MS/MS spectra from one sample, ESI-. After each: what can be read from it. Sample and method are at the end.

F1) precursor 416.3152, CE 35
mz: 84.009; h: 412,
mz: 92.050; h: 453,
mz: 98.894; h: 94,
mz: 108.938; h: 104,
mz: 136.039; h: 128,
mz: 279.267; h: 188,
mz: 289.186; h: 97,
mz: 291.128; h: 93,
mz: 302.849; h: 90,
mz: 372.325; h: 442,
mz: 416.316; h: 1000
Likely PABA-C19:0, CCCCCCCCCCCCCCCCCCC(=O)Nc1ccc(C(=O)O)cc1 or a close isomer (C26H43NO3, [M-H]-). (p = 0.81) The spectrum may be mixed. RT 153 s.
Annotated peaks: 84.009 C3H2NO2-; 92.050 C6H6N-; 136.039 C7H6NO2-; 279.267 C19H35O-; 372.325 C25H42NO- (CO2 lost); 416.316 precursor
Chance of each structure for C26H43NO3 [M-H]-: PABA-C19:0, CCCCCCCCCCCCCCCCCCC(=O)Nc1ccc(C(=O)O)cc1, p=0.39; 2-(nonadecanoylamino)benzoic acid, CCCCCCCCCCCCCCCCCCC(=O)Nc1ccccc1C(=O)O, p=0.29; other, p=0.32

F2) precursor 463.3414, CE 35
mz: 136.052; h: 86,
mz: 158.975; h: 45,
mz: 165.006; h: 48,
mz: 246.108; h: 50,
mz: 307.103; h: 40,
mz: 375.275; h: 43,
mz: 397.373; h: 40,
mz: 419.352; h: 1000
Tentative composition C28H47O5-. (p = 0.76). RT 158 s.
Annotated peaks: 419.352 C27H47O3- (CO2 lost)
Chance of each structure for C28H48O5 [M-H]-: 5-Thca, CC(C)CCCC(C)C1CCC2C3C(O)CC4(C(=O)O)CC(O)CCC4(C)C3CC(O)C12C, p=0.10; CC(CCC(C)C1CCC2C3C(O)CC4CC(O)CCC4(C)C3CC(O)C12C)C(C)C(=O)O, p=0.05; other, p=0.85

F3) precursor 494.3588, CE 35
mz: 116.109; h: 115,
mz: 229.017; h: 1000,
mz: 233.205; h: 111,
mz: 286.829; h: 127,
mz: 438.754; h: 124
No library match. Tentative formulas, best first: C25H53NO6P- 0.33. RT 161 s.

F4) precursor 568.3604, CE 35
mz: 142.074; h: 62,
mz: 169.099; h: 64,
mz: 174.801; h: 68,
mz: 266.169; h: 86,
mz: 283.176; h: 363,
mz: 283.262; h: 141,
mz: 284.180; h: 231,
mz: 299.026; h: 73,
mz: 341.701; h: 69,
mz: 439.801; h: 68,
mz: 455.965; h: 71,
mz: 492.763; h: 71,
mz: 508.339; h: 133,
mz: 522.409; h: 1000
Composition C27H55NO9P-; not identified further. Some main peaks are unassigned, so the spectrum may be mixed. The spectrum may be mixed. RT 173 s.

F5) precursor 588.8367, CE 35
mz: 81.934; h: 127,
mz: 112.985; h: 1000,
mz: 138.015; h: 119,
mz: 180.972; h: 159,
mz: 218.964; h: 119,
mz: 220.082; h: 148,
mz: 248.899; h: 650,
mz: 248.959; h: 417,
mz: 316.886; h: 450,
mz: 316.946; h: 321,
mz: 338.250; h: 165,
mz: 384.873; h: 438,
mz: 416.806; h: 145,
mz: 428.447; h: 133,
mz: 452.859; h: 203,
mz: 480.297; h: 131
Reads as inorganic or metal-containing ion. (p = 0.80) The spectrum may be mixed. RT 183 s.

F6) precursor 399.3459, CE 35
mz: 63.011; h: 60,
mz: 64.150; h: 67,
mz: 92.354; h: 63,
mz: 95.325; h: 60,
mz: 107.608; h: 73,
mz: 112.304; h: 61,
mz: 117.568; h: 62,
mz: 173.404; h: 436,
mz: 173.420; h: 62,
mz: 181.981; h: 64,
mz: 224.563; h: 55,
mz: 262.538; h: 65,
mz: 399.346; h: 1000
Composition C24H47O4-; not identified further. A better scan would help confirm this. RT 226 s.

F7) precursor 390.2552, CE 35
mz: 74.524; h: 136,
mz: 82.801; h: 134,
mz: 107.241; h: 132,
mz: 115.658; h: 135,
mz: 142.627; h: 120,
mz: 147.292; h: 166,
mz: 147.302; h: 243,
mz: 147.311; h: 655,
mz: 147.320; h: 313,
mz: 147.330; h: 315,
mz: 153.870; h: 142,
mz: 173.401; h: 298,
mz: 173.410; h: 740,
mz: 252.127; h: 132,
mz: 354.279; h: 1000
Composition C24H37ClNO-; not identified further. Another ion of the same compound would help confirm this. Some main peaks are unassigned, so the spectrum may be mixed. The spectrum may be mixed. RT 226 s.

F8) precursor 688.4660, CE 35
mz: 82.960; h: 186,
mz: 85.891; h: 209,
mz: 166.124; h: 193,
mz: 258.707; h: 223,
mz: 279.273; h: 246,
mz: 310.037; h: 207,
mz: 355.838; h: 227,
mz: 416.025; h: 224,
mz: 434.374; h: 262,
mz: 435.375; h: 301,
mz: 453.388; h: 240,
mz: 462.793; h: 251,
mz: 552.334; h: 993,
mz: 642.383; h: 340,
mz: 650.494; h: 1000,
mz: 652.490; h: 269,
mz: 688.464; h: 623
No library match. Formula: undetermined. Precursor loses HCl to 652.490. RT 229 s.

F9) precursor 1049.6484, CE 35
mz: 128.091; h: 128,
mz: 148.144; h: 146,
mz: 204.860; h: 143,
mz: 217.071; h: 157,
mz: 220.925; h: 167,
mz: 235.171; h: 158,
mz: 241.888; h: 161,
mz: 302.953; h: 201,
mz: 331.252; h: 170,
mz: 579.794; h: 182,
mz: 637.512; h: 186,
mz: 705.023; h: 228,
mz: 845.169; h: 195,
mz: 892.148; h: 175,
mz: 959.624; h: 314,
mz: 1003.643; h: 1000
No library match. Formula: undetermined. Precursor loses CH2O2 to 1003.643. RT 240 s.

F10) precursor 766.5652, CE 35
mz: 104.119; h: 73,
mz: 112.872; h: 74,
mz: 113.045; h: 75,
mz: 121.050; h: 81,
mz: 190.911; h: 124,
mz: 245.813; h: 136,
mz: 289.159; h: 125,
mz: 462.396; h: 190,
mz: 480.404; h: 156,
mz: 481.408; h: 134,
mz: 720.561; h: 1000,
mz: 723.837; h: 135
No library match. Formula: undetermined. Precursor loses CH2O2 to 720.561. RT 261 s.

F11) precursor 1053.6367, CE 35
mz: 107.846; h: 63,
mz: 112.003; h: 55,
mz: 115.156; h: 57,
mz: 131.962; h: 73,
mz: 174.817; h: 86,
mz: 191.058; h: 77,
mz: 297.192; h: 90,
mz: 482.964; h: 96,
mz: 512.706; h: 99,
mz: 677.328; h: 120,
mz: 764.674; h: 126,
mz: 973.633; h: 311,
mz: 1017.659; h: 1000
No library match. Formula: undetermined. Precursor loses HCl to 1017.659. RT 286 s.

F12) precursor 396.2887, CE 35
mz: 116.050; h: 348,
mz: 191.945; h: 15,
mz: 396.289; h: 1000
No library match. Tentative formulas, best first: C19H43NO5P- 0.36; C26H38NO2- 0.36. RT 294 s.

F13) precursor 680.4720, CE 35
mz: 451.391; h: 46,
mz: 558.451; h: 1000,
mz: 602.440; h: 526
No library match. Tentative formulas, best first: C38H66NO9- 0.74; C35H70NO9S- 0.11. The first would be C38H67NO9 as [M-H]-. If C38H66NO9-: fragment formulas: 602.440 C36H60NO6-, 558.451 C35H60NO4-, 451.391 C32H51O-. RT 329 s.

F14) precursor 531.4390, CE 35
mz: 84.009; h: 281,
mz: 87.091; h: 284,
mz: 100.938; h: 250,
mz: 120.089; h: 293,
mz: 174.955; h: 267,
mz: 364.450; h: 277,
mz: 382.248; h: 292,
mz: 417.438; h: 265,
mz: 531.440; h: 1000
Tentative composition C34H59O4-. A better scan would help confirm this. Some main peaks are unassigned, so the spectrum may be mixed. RT 331 s.

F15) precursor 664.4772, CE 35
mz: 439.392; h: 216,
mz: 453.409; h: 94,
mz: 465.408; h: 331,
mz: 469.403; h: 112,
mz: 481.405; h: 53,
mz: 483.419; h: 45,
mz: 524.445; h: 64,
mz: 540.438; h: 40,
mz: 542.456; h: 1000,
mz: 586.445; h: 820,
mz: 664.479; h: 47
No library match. Tentative formulas, best first: C38H66NO8- 0.61. The first would be C38H67NO8 as [M-H]-. If C38H66NO8-: fragments: 586.445 C36H60NO5-, 542.456 C35H60NO3-, 540.438 C35H58NO3-, 524.445 C35H58NO2-, 483.419 C33H55O2-, 481.405 C33H53O2-, 469.403 C32H53O2-, 465.408 C33H53O-, 453.409 C32H53O-, 439.392 C31H51O-. RT 392 s.

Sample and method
Species: Homo sapiens
Acquired on: Obitrap ID-X Tribrid
Clinical group: deceased body donor
Material: tibial bone
Time: 834 days post-mortem
Method: HILIC, negative ESI, metabolomics
Decomposition stage: Skeletonised
Title: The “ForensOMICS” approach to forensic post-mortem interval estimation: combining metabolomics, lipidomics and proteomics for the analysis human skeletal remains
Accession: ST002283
